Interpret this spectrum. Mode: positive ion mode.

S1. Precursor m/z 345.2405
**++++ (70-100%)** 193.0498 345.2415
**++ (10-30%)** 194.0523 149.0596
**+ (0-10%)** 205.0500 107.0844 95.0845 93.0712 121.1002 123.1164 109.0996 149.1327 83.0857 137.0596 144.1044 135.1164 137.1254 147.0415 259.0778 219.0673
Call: Small ions: 149.1327 C11H17+, 123.1164 C9H15+. No formula scored well. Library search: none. Eluted at 6.4 min.

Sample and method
Source given for the study: food metagenome
MS platform: maXis
Method: dilution 1x
Extract: ethanol
Study: GFOP - Food - Plate16 fruit/veg
MassIVE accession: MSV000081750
